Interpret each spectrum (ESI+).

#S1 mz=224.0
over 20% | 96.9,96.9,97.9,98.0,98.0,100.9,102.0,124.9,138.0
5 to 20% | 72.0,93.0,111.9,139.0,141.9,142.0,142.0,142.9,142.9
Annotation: Likely inorganic or metal-containing ion. Retention time: 1005 s.

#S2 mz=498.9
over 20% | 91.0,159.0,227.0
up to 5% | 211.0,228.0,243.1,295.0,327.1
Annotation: Likely inorganic or metal-containing ion. Retention time: 991 s.

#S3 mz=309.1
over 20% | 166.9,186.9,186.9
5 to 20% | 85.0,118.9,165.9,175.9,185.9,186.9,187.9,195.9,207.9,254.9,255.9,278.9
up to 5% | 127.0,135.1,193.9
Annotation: Likely inorganic or metal-containing ion. Retention time: 994 s.

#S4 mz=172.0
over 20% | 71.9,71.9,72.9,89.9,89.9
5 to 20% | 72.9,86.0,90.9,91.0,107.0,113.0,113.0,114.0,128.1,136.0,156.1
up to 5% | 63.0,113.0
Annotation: Likely inorganic or metal-containing ion. Retention time: 1019 s.

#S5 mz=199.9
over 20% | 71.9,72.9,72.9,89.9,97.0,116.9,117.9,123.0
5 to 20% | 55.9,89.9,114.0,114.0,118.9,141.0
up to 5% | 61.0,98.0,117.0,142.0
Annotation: Likely inorganic or metal-containing ion. Retention time: 1008 s.

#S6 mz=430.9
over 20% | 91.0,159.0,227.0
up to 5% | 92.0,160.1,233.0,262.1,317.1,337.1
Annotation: Likely salt cluster ion: C3H6O11S2F3Na4+. Retention time: 990 s.

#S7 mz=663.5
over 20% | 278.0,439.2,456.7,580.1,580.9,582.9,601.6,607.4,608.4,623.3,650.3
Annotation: Ion formula probably C42H64O4P+. This scan alone may not settle the call. Retention time: 871 s.

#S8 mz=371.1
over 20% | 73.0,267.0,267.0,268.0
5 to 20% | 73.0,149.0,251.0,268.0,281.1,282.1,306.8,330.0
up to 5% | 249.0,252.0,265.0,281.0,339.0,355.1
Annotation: Likely siloxane background ion. This scan alone may not settle the call. Retention time: 759 s.

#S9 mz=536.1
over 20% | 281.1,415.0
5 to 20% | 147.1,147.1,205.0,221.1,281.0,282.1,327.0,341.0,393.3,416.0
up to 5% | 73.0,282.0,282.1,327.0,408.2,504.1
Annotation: Likely siloxane background ion. Retention time: 879 s.

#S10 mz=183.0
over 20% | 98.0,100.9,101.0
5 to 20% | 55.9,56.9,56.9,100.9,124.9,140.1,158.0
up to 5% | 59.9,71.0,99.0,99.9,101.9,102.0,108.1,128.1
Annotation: Likely inorganic or metal-containing ion. Retention time: 998 s.

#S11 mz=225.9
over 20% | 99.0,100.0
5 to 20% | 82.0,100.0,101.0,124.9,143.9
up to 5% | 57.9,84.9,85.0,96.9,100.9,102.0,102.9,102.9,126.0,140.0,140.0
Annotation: Likely inorganic or metal-containing ion. Retention time: 1002 s.

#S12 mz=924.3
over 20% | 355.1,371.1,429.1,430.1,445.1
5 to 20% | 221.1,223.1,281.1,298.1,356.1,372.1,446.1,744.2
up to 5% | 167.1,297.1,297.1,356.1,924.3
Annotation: Likely siloxane background ion. This scan alone may not settle the call. Retention time: 895 s.

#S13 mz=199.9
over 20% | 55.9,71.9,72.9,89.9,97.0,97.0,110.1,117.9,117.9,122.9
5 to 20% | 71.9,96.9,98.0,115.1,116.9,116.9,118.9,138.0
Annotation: Likely inorganic or metal-containing ion. Retention time: 1025 s.

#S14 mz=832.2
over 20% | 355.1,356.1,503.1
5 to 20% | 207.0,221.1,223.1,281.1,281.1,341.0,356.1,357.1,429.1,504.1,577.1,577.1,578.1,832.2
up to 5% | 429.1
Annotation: Likely siloxane background ion. This scan alone may not settle the call. Retention time: 814 s.

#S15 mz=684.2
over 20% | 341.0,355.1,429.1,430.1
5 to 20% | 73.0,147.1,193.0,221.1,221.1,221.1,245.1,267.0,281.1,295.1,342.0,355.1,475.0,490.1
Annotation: Likely siloxane background ion. Retention time: 866 s.

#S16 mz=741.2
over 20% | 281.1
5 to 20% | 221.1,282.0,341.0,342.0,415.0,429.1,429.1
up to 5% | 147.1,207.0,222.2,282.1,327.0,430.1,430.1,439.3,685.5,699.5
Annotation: Likely siloxane background ion. This scan alone may not settle the call. Retention time: 821 s.

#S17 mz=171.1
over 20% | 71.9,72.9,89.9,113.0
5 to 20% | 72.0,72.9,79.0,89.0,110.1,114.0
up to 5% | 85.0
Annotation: Likely inorganic or metal-containing ion. Retention time: 1019 s.

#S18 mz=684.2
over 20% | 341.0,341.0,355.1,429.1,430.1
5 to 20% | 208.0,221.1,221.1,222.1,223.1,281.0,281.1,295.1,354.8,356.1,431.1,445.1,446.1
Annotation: Likely siloxane background ion. This scan alone may not settle the call. Retention time: 850 s.

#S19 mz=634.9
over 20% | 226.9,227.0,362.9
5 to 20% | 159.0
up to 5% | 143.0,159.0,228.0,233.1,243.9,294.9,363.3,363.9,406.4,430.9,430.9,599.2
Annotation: Likely inorganic or metal-containing ion. Retention time: 991 s.

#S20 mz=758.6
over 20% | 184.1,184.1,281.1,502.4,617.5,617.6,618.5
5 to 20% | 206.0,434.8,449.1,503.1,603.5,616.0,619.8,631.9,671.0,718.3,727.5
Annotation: Ion formula probably C42H81NO8P+. This scan alone may not settle the call. Retention time: 770 s.

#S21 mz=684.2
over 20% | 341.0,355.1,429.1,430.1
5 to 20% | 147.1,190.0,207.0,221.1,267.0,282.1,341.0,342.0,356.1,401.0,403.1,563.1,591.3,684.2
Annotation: Likely siloxane background ion. Retention time: 866 s.

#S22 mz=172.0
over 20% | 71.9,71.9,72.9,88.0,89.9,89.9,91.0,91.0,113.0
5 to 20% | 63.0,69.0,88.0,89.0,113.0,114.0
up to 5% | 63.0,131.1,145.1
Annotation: Likely inorganic or metal-containing ion. Retention time: 1003 s.

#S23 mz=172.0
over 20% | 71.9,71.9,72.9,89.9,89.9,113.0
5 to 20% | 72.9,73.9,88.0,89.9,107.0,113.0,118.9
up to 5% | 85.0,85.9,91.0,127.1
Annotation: Likely inorganic or metal-containing ion. This scan alone may not settle the call. Retention time: 1019 s.

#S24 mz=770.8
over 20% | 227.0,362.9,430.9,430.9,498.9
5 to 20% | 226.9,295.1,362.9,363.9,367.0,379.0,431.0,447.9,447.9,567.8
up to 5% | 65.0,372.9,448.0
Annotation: Likely salt cluster ion: C11H7O18F6Na10+. This scan alone may not settle the call. Retention time: 992 s.

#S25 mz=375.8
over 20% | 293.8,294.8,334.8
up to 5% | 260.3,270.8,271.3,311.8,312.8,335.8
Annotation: Likely inorganic or metal-containing ion. Retention time: 994 s.

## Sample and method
Source given for the study: cover crops
Preparation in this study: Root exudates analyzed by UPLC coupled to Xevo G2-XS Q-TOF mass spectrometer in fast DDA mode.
Sample: material: root exudate
Data set: CoverCrop RootExudates LCMS/MS DDA
